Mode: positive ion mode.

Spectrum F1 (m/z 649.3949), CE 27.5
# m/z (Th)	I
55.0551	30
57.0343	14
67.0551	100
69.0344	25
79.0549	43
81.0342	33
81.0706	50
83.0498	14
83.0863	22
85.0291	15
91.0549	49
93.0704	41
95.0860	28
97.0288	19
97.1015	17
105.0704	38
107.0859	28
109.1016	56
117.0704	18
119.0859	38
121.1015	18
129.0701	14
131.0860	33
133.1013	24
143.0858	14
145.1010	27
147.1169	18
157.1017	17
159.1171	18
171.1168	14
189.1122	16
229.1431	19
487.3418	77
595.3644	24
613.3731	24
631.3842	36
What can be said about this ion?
Neutral losses: H2O to 631.3842, 2 H2O to 613.3731, 3 H2O to 595.3644, C6H10O5 to 487.3418. By mass alone: 171.1168 C13H15+, 159.1171 C12H15+, 157.1017 C12H13+, 147.1169 C11H15+, 145.1010 C11H13+, 143.0858 C11H11+, 133.1013 C10H13+, 131.0860 C10H11+, 129.0701 C10H9+, 121.1015 C9H13+, 119.0859 C9H11+, 117.0704 C9H9+, 109.1016 C8H13+, 107.0859 C8H11+, 105.0704 C8H9+, 97.1015 C7H13+, 97.0288 C5H5O2+, 95.0860 C7H11+, 93.0704 C7H9+, 91.0549 C7H7+, 85.0291 C4H5O2+, 83.0498 C5H7O+, 81.0706 C6H9+, 81.0342 C5H5O+, 79.0549 C6H7+. Often a marker: 91.0549 (benzyl or tropylium); isomers are possible.

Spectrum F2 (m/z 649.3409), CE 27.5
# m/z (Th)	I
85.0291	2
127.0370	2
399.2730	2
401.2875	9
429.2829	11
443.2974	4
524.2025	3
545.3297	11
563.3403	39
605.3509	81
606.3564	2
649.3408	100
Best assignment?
Formula candidates: C29H54NaO14+ (score 0.10, explains 93%). Neutral losses: CO2 to 605.3509, C3H2O3 to 563.3403.

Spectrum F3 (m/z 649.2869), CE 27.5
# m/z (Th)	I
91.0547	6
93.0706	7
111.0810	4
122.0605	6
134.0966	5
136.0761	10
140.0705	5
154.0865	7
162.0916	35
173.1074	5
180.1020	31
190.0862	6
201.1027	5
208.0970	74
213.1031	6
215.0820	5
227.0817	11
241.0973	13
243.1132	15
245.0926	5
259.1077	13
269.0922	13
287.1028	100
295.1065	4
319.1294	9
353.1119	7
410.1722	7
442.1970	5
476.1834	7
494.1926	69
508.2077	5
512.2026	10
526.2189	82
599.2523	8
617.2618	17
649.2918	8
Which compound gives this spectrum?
Neutral losses: CH4O to 617.2618. By mass alone: 173.1074 C11H13N2+, 154.0865 C8H12NO2+, 136.0761 C8H10NO+, 122.0605 C7H8NO+, 93.0706 C7H9+, 91.0547 C7H7+.

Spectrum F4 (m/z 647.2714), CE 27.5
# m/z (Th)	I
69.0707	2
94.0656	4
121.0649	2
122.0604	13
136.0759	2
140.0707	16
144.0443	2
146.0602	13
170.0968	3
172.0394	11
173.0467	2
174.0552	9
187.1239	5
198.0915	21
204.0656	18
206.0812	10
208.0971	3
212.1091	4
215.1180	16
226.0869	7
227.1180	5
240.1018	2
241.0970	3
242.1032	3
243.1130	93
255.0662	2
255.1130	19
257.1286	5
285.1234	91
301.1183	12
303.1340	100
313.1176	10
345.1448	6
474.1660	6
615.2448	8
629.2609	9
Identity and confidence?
Formula candidates: C34H39N4O9+ (score 0.24, explains 100%). By mass alone: 140.0707 C7H10NO2+, 122.0604 C7H8NO+.

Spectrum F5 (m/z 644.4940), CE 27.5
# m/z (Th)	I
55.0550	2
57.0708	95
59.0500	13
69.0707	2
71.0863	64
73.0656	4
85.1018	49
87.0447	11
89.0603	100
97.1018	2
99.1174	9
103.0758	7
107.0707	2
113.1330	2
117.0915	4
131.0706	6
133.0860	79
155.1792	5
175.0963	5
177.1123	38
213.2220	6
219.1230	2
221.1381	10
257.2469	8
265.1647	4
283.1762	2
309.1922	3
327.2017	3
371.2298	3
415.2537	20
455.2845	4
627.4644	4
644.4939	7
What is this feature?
Tentatively CCCCCCCCCCCCOCCOCCOCCOCCOCCOCCOCCOCCOCCOCCO or a related isomer (C32H66O11, [M+NH4]+).
Assigned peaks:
  57.0708: C4H9+
  59.0500: C3H7O+
  71.0863: C5H11+
  85.1018: C6H13+
  87.0447: C4H7O2+
  89.0603: C4H9O2+
  99.1174: C7H15+
  103.0758: C5H11O2+
  131.0706: C6H11O3+
  133.0860: C6H13O3+
  155.1792: C11H23+
  175.0963: C8H15O4+
  177.1123: C8H17O4+
  213.2220: C14H29O+
  221.1381: C10H21O5+
  257.2469: C16H33O2+
  415.2537: C18H39O10+
  644.4939: C32H70NO11+ precursor
Structure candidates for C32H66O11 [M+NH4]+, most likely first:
  CCCCCCCCCCCCOCCOCCOCCOCCOCCOCCOCCOCCOCCOCCO 0.52
  other 0.48

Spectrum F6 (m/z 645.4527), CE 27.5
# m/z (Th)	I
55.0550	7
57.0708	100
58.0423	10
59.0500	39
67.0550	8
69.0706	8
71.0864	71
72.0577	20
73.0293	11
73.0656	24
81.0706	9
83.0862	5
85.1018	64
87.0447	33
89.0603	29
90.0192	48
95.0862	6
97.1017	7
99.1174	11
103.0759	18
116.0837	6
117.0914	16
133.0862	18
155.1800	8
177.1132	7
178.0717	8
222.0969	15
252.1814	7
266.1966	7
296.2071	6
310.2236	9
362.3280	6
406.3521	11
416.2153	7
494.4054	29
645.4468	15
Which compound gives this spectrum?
By mass alone: 155.1800 C11H23+, 133.0862 C6H13O3+, 117.0914 C6H13O2+, 103.0759 C5H11O2+, 99.1174 C7H15+, 97.1017 C7H13+, 95.0862 C7H11+, 89.0603 C4H9O2+, 87.0447 C4H7O2+, 85.1018 C6H13+, 83.0862 C6H11+, 81.0706 C6H9+, 69.0706 C5H9+. Often a marker: 133.0862 (polyethylene glycol unit), 89.0603 (polyethylene glycol unit); isomers are possible.

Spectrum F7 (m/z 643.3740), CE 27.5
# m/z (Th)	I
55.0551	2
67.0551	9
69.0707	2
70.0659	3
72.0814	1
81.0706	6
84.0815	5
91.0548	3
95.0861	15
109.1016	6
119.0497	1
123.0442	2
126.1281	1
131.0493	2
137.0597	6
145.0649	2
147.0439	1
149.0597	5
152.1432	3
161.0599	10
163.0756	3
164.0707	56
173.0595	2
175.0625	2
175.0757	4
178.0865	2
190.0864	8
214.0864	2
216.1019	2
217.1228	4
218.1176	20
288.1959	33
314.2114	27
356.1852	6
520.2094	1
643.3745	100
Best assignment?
Ion formula probably C39H51N2O6+.
Assigned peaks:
  67.0551: C5H7+
  70.0659: C4H8N+
  81.0706: C6H9+
  84.0815: C5H10N+
  91.0548: C7H7+
  95.0861: C7H11+
  109.1016: C8H13+
  137.0597: C8H9O2+
  149.0597: C9H9O2+
  152.1432: C10H18N+
  161.0599: C10H9O2+
  163.0756: C10H11O2+
  164.0707: C9H10NO2+
  173.0595: C11H9O2+
  175.0757: C11H11O2+
  190.0864: C11H12NO2+
  217.1228: C14H17O2+
  218.1176: C13H16NO2+
  288.1959: C18H26NO2+
  314.2114: C20H28NO2+
  356.1852: C21H26NO4+
  643.3745: C39H51N2O6+ precursor
Structure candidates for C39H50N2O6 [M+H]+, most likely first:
  CCCCCc1cc(OCN(C(=O)OC)c2ccccc2)c(CC=C(C)CCC=C(C)C)c(OCN(C(=O)OC)c2ccccc2)c1 0.15
  other 0.85

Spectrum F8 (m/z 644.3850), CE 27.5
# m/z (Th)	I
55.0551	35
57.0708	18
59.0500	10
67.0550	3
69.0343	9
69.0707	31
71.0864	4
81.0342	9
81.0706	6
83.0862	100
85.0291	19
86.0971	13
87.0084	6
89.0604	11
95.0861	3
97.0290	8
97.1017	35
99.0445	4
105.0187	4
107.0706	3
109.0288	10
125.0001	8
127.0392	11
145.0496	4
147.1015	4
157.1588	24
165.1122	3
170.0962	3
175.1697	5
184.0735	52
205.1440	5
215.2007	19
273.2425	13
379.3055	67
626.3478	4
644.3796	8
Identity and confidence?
By mass alone: 157.1588 C10H21O+, 127.0392 C6H7O3+, 109.0288 C6H5O2+, 97.1017 C7H13+, 97.0290 C5H5O2+, 89.0604 C4H9O2+, 87.0084 C3H3O3+, 86.0971 C5H12N+, 85.0291 C4H5O2+, 83.0862 C6H11+, 81.0706 C6H9+, 81.0342 C5H5O+.

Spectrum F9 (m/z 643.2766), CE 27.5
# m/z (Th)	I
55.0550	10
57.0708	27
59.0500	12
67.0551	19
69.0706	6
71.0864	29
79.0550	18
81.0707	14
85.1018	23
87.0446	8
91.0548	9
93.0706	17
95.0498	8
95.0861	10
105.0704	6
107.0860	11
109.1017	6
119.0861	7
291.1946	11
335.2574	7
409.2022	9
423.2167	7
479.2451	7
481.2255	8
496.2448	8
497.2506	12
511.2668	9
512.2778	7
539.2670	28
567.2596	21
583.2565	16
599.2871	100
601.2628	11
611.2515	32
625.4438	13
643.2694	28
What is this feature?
Neutral losses: CH4O to 611.2515, CO2 to 599.2871, C2H4O2 to 583.2565. By mass alone: 119.0861 C9H11+, 109.1017 C8H13+, 107.0860 C8H11+, 105.0704 C8H9+, 95.0861 C7H11+, 95.0498 C6H7O+, 93.0706 C7H9+, 91.0548 C7H7+, 87.0446 C4H7O2+, 85.1018 C6H13+, 79.0550 C6H7+, 69.0706 C5H9+.

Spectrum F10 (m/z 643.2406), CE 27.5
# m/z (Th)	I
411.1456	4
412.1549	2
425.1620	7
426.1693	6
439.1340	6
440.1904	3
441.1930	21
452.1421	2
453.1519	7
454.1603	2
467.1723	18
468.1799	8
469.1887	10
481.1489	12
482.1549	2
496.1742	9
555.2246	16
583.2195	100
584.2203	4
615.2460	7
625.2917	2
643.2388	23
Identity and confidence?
C34H35N4O9+; most likely C34H34N4O9 as [M+H]+. No structure assigned.
Assigned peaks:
  425.1620: C25H21N4O3+
  439.1340: C31H19O3+
  469.1887: C27H25N4O4+
  481.1489: C26H25O9+
  555.2246: C31H31N4O6+
  583.2195: C32H31N4O7+
  615.2460: C33H35N4O8+
  643.2388: C34H35N4O9+ precursor

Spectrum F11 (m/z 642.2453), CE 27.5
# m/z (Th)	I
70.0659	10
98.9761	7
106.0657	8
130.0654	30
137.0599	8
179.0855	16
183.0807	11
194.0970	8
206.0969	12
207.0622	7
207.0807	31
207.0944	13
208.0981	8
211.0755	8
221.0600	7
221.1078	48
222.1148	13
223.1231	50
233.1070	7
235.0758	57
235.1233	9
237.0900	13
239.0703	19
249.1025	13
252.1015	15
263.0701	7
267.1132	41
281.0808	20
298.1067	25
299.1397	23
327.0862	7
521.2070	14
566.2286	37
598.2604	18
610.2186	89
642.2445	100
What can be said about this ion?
Formula candidates: C35H36N3O9+ (score 0.12, explains 92%). Neutral losses: CH4O to 610.2186. By mass alone: 130.0654 C9H8N+, 106.0657 C7H8N+, 70.0659 C4H8N+. Often a marker: 130.0654 (indole methylene); isomers are possible.

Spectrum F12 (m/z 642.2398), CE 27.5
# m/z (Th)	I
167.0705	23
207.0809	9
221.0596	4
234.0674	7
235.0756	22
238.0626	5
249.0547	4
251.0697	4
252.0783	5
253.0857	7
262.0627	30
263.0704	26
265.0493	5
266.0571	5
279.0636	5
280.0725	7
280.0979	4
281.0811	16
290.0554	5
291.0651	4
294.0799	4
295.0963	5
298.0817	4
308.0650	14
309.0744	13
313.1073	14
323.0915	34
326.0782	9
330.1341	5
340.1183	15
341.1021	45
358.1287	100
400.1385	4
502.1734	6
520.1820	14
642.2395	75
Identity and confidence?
Ion formula probably C29H40NO15+.
Assigned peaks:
  167.0705: C9H11O3+
  207.0809: C15H11O+
  221.0596: C15H9O2+
  235.0756: C16H11O2+
  251.0697: C16H11O3+
  253.0857: C16H13O3+
  262.0627: C17H10O3+•
  263.0704: C17H11O3+
  265.0493: C16H9O4+
  280.0979: C17H14NO3+
  281.0811: C17H13O4+
  291.0651: C18H11O4+
  295.0963: C18H15O4+
  313.1073: C18H17O5+
  323.0915: C19H15O5+
  330.1341: C18H20NO5+
  340.1183: C19H18NO5+
  341.1021: C19H17O6+
  358.1287: C19H20NO6+
  520.1820: C25H30NO11+
  642.2395: C29H40NO15+ precursor

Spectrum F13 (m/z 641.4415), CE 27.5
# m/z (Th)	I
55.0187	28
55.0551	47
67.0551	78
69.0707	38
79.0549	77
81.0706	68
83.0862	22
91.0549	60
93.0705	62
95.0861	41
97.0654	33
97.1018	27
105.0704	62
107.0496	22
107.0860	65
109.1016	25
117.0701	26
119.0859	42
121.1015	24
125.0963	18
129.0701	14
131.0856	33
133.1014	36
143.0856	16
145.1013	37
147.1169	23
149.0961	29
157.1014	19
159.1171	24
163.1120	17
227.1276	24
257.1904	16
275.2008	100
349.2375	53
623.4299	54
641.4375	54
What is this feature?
Neutral losses: H2O to 623.4299. By mass alone: 163.1120 C11H15O+, 159.1171 C12H15+, 157.1014 C12H13+, 149.0961 C10H13O+, 147.1169 C11H15+, 145.1013 C11H13+, 143.0856 C11H11+, 133.1014 C10H13+, 131.0856 C10H11+, 129.0701 C10H9+, 125.0963 C8H13O+, 121.1015 C9H13+, 119.0859 C9H11+, 117.0701 C9H9+, 109.1016 C8H13+, 107.0860 C8H11+, 107.0496 C7H7O+, 105.0704 C8H9+, 97.1018 C7H13+, 97.0654 C6H9O+, 95.0861 C7H11+, 93.0705 C7H9+, 91.0549 C7H7+, 83.0862 C6H11+, 81.0706 C6H9+, 79.0549 C6H7+. Often a marker: 91.0549 (benzyl or tropylium); isomers are possible.

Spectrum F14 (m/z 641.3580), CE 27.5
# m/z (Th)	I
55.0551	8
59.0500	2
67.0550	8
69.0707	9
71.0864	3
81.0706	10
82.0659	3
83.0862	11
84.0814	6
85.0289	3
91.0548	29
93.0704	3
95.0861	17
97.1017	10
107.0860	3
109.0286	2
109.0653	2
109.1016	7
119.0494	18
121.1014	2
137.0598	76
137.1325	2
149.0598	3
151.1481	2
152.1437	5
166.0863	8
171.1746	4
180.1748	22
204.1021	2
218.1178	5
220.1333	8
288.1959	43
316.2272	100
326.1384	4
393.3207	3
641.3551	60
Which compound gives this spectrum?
Formula candidates: C39H49N2O6+ (score 0.10, explains 89%). By mass alone: 152.1437 C10H18N+, 109.1016 C8H13+, 97.1017 C7H13+, 95.0861 C7H11+, 91.0548 C7H7+, 84.0814 C5H10N+, 83.0862 C6H11+, 81.0706 C6H9+. Often a marker: 91.0548 (benzyl or tropylium); isomers are possible.

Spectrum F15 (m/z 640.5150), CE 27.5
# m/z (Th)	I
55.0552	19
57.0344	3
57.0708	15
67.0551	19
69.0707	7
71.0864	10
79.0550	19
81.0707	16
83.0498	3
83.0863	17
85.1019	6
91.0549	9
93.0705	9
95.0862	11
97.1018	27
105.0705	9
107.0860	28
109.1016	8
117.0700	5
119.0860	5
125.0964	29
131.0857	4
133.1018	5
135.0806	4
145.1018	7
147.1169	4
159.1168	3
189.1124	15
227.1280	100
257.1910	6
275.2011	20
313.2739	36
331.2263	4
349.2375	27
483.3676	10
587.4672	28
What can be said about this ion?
Ion formula probably C37H70NO7+.
Assigned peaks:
  55.0552: C4H7+
  57.0708: C4H9+
  67.0551: C5H7+
  69.0707: C5H9+
  71.0864: C5H11+
  79.0550: C6H7+
  81.0707: C6H9+
  83.0863: C6H11+
  85.1019: C6H13+
  91.0549: C7H7+
  93.0705: C7H9+
  95.0862: C7H11+
  97.1018: C7H13+
  105.0705: C8H9+
  107.0860: C8H11+
  109.1016: C8H13+
  117.0700: C9H9+
  119.0860: C9H11+
  125.0964: C8H13O+
  133.1018: C10H13+
  145.1018: C11H13+
  147.1169: C11H15+
  189.1124: C9H17O4+
  227.1280: C12H19O4+
  257.1910: C18H25O+
  275.2011: C18H27O2+
  313.2739: C19H37O3+
  331.2263: C21H31O3+
  349.2375: C21H33O4+
  483.3676: C28H51O6+
  587.4672: C37H63O5+

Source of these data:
Species named by the depositors: Erythrina variegata
MS platform: Q Exactive
Project: Reference metabolome of Erythrina variegata, several tissues, redundant spectra removed
